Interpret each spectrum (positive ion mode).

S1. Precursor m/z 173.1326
55.0549 5 C4H7+
57.0706 18 C4H9+
59.0498 5
69.0704 7 C5H9+
71.0498 5
71.0862 9 C5H11+
73.0654 5
81.0703 5 C6H9+ (C7H8 lost)
89.0602 6
103.0757 32
117.0912 13
119.0856 5 C9H11+ (C4H6 lost)
131.0857 24 C10H11+ (C3H6 lost)
143.0858 5 C11H11+ (C2H6 lost)
145.1012 19 C11H13+ (C2H4 lost)
158.0726 4
158.1091 24 C12H14+•
173.1325 100 C13H17+ (precursor)
Call: The ion is C13H17+. Estimated probability 1.00. Observed at 613 s.

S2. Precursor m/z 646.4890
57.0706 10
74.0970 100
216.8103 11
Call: Formula candidates: C35H68NO9+ (46% of fragment height). Assuming C35H68NO9+: fragments: 74.0970 C4H12N+, 57.0706 C4H9+. Observed at 617 s.

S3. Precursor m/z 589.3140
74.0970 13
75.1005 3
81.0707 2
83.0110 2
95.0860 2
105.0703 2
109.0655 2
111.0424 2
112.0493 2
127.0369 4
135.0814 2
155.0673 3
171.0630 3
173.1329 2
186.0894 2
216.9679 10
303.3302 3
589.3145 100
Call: Small ions: 173.1329 C13H17+, 109.0655 C7H9O+, 105.0703 C8H9+, 95.0860 C7H11+, 74.0970 C4H12N+. Observed at 609 s.

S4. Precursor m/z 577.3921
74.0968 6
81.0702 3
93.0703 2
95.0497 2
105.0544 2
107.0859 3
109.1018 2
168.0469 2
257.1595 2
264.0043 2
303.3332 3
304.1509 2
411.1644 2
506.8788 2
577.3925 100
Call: The ion is C28H58NaO10+. Another ion of the same compound would help confirm this. Observed at 593 s.

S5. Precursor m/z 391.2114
69.0704 18 C5H9+
74.0970 29
81.0705 17 C6H9+
91.0544 16 C7H7+
93.0702 25 C7H9+
95.0859 26 C7H11+
107.0857 23 C8H11+
119.0857 23 C9H11+
121.1014 20 C9H13+
131.0855 16 C10H11+
133.1017 15 C10H13+
139.0753 16 C8H11O2+
145.1009 31 C11H13+
157.1018 15 C12H13+
173.0959 17 C12H13O+
187.1482 100 C14H19+
313.2157 19
391.2117 47 C22H31O6+ (precursor)
Call: Tentative composition C22H31O6+. Estimated probability 0.81. Observed at 579 s.

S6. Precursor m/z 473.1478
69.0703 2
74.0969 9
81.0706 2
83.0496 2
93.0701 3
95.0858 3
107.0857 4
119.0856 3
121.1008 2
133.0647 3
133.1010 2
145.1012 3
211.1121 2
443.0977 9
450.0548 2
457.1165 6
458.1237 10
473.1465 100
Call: Small ions: 145.1012 C11H13+, 133.0647 C9H9O+, 119.0856 C9H11+, 107.0857 C8H11+, 95.0858 C7H11+, 93.0701 C7H9+, 83.0496 C5H7O+, 74.0969 C4H12N+, 69.0703 C5H9+. Observed at 564 s.

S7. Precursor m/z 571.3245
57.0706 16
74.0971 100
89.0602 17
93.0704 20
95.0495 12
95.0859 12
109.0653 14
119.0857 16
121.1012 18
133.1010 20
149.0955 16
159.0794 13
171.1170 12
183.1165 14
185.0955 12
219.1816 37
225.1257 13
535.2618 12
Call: Small ions: 171.1170 C13H15+, 121.1012 C9H13+, 119.0857 C9H11+, 109.0653 C7H9O+, 95.0859 C7H11+, 95.0495 C6H7O+, 93.0704 C7H9+, 89.0602 C4H9O2+, 74.0971 C4H12N+. Observed at 581 s.

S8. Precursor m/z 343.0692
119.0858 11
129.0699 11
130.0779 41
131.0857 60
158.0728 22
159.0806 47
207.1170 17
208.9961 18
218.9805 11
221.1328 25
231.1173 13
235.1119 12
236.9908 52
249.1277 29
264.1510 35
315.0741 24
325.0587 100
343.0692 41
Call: Neutral losses: H2O to 325.0587, CO to 315.0741. Formula candidates: C13H16N2O7P+ (63% of fragment height); C14H16ClN2O6+ (63% of fragment height); C19H20BrO+ (94% of fragment height). If right, neutral C13H15N2O7P, [M+H]+. Assuming C13H16N2O7P+: main product ions: 325.0587 C13H14N2O6P+, 315.0741 C12H16N2O6P+, 236.9908 C5H6N2O7P+, 218.9805 C5H4N2O6P+, 208.9961 C4H6N2O6P+, 159.0806 C11H11O+, 131.0857 C10H11+, 129.0699 C10H9+, 119.0858 C9H11+. Observed at 597 s.

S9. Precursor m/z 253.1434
57.0706 24 C4H9+
69.0705 10 C5H9+
81.0705 12 C6H9+
83.0861 11 C6H11+
95.0861 14 C7H11+
109.1014 9 C8H13+
115.0393 25 C5H7O3+
119.0861 10 C9H11+
133.1014 17 C10H13+
137.0598 25 C8H9O2+
165.0549 39 C9H9O3+ (C5H12O lost)
175.1120 11 C12H15O+ (C2H6O3 lost)
179.1067 11 C11H15O2+ (C3H6O2 lost)
183.1169 10
193.1223 62 C12H17O2+ (C2H4O2 lost)
197.1335 8
211.1490 9
221.1173 100 C13H17O3+ (CH4O lost)
Call: C14H21O4+; most likely C14H20O4 as [M+H]+. No structure assigned. This scan alone may not settle the call. Estimated probability 0.81. Observed at 598 s.

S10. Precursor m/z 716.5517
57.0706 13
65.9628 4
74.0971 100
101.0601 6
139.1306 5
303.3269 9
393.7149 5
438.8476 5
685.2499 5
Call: Small ions: 101.0601 C5H9O2+, 74.0971 C4H12N+. Observed at 591 s.

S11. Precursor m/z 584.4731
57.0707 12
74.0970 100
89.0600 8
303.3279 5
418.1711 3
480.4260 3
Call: Small ions: 89.0600 C4H9O2+, 74.0970 C4H12N+. Observed at 593 s.

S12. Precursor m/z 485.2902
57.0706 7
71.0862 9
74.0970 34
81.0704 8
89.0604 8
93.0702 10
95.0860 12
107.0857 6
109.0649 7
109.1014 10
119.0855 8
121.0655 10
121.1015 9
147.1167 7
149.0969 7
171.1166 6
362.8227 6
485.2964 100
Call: Small ions: 149.0969 C10H13O+, 147.1167 C11H15+, 121.1015 C9H13+, 121.0655 C8H9O+, 119.0855 C9H11+, 109.1014 C8H13+, 109.0649 C7H9O+, 107.0857 C8H11+, 95.0860 C7H11+, 93.0702 C7H9+, 89.0604 C4H9O2+, 81.0704 C6H9+, 74.0970 C4H12N+, 71.0862 C5H11+. Observed at 608 s.

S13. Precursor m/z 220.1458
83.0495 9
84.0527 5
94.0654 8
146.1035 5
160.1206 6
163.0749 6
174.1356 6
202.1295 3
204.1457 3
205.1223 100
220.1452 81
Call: Small ions: 94.0654 C6H8N+, 83.0495 C5H7O+. Observed at 584 s.

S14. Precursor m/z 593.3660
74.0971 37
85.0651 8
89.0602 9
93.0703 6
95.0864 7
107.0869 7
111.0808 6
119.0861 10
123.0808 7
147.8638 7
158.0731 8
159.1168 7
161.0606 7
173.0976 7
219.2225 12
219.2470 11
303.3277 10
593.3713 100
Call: Small ions: 159.1168 C12H15+, 123.0808 C8H11O+, 119.0861 C9H11+, 111.0808 C7H11O+, 93.0703 C7H9+, 89.0602 C4H9O2+, 85.0651 C5H9O+. Observed at 592 s.

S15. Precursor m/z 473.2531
57.0706 21 C4H9+
74.0970 100
95.0860 36 C7H11+
107.0860 40 C8H11+
109.0655 27 C7H9O+
109.1012 26 C8H13+
119.0858 31 C9H11+
131.0855 21 C10H11+
133.1009 32 C10H13+
135.0806 30 C9H11O+
135.1174 19 C10H15+
145.1010 26 C11H13+
147.0799 18 C10H11O+
157.1012 18 C12H13+
159.0805 20 C11H11O+
218.8217 45
450.0578 20
458.1258 20
Call: Tentative composition C27H37O7+. This scan alone may not settle the call. Estimated probability 0.88. Observed at 578 s.

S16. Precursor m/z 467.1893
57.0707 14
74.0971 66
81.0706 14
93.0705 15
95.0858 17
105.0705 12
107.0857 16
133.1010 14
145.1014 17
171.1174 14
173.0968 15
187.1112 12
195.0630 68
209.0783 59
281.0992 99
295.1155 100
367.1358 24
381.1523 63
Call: Small ions: 171.1174 C13H15+, 145.1014 C11H13+, 133.1010 C10H13+, 107.0857 C8H11+, 105.0705 C8H9+, 95.0858 C7H11+, 93.0705 C7H9+, 81.0706 C6H9+, 74.0971 C4H12N+. Observed at 571 s.

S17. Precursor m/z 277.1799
57.0706 87 C4H9+
93.0703 25 C7H9+
95.0859 25 C7H11+
107.0860 29 C8H11+
119.0859 34 C9H11+
121.1013 30 C9H13+
147.0443 99 C9H7O2+
157.1010 25 C12H13+
161.0963 24 C11H13O+
165.0549 100 C9H9O3+
171.1172 23 C13H15+
203.1068 52 C13H15O2+ (C4H10O lost)
203.1423 23
217.1225 40 C14H17O2+ (C3H8O lost)
217.1584 35 C15H21O+ (C2H4O2 lost)
221.1163 25
245.1531 43
277.1801 27 C17H25O3+ (precursor)
Call: The ion is C17H25O3+. This scan alone may not settle the call. Estimated probability 0.98. Observed at 582 s.

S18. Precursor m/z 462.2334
57.0706 10 C4H9+
69.0341 63 C4H5O+
74.0970 100 C4H12N+
83.0493 3
93.0706 4
94.0804 3
107.0856 4
109.1110 3
121.1014 3
155.0704 10 C8H11O3+
159.1177 4 C12H15+
351.2059 3
416.2863 4
Call: Tentative composition C21H36NO10+. Estimated probability 0.55. Observed at 572 s.

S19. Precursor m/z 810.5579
57.0706 18 C4H9+
71.0862 40 C5H11+
73.0655 3
85.1017 21 C6H13+
87.0446 24 C4H7O2+
89.0602 100 C4H9O2+
121.0650 14 C8H9O+
131.0705 5 C6H11O3+
133.0861 44 C6H13O3+
135.0806 7 C9H11O+
147.0805 8 C10H11O+
149.0960 6 C10H13O+
163.1117 4 C11H15O+
165.0912 6 C10H13O2+
177.1121 9 C8H17O4+
247.2058 19 C17H27O+
291.2317 18 C19H31O2+
Call: [M+NH4]+ of C41H76O14; a weak lead is CCCCCCCCCc1ccc(OCCOCCOCCOCCOCCOCCOCCOCCOCCOCCOCCOCCOCCO)cc1 or something close to it. Estimated probability 0.52. Observed at 612 s.
Chance of each structure for C41H76O14 [M+NH4]+: CCCCCCCCCc1ccc(OCCOCCOCCOCCOCCOCCOCCOCCOCCOCCOCCOCCOCCO)cc1 (23%); CCCCCCC(C)(C)c1ccc(OCCOCCOCCOCCOCCOCCOCCOCCOCCOCCOCCOCCOCCO)cc1 (5%); CCC(C)CCC(CC)c1ccc(OCCOCCOCCOCCOCCOCCOCCOCCOCCOCCOCCOCCOCCO)cc1 (5%); CCCCCC(C)(CC)c1ccc(OCCOCCOCCOCCOCCOCCOCCOCCOCCOCCOCCOCCOCCO)cc1 (3%); not listed (64%)

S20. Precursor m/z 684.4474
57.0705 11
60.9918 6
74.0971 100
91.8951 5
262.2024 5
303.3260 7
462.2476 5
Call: Formula candidates: C40H62NO8+ (72% of fragment height). If right, neutral C40H61NO8, [M+H]+. Assuming C40H62NO8+: assigned ions: 262.2024 C13H28NO4+, 74.0971 C4H12N+, 60.9918 CHO3+, 57.0705 C4H9+. Observed at 608 s.

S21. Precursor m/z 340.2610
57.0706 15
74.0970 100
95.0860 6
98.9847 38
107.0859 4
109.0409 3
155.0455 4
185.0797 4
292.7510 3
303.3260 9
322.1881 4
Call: Small ions: 95.0860 C7H11+, 74.0970 C4H12N+. Observed at 589 s.

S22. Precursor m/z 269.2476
69.0705 100 C5H9+
81.0706 48 C6H9+
83.0860 48 C6H11+
93.0704 26 C7H9+
95.0860 69 C7H11+
97.1015 28 C7H13+
107.0859 37 C8H11+
109.1017 98 C8H13+
111.1173 28 C8H15+
121.1015 39 C9H13+
123.1169 63 C9H15+
137.1322 33 C10H17+
149.1322 25
185.1329 29
195.1169 29
209.1328 36
227.1444 33
241.1586 35
Call: C17H33O2+; most likely C17H32O2 as [M+H]+. No structure assigned. Estimated probability 0.86. Observed at 612 s.

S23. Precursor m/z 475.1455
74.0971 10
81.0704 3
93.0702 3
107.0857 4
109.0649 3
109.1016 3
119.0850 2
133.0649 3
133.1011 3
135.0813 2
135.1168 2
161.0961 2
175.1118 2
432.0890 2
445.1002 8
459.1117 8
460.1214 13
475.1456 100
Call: Small ions: 161.0961 C11H13O+, 135.1168 C10H15+, 135.0813 C9H11O+, 133.1011 C10H13+, 109.1016 C8H13+, 109.0649 C7H9O+, 107.0857 C8H11+, 93.0702 C7H9+, 81.0704 C6H9+, 74.0971 C4H12N+. Observed at 563 s.

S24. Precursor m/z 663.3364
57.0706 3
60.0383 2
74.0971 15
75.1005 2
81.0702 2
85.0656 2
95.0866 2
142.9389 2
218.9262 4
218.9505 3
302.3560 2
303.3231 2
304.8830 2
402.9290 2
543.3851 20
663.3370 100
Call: Small ions: 81.0702 C6H9+, 74.0971 C4H12N+. Observed at 605 s.

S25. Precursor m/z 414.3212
57.0705 10 C4H9+
60.0452 3
74.0970 100 C4H12N+
216.9319 16
303.3372 4
Call: Tentative composition C23H44NO5+. Estimated probability 0.84. Observed at 616 s.

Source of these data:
Source given for the study: environmental samples
Mass spectrometer: Q Exactive HF
Preparation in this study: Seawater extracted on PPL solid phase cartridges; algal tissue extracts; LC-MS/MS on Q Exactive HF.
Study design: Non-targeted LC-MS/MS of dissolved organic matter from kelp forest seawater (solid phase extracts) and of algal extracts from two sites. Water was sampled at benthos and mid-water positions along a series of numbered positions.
Setting: kelp forest site 1
Water position: Benthos
Extract: PPL solid phase extraction
Material: seawater dissolved organic matter
Project: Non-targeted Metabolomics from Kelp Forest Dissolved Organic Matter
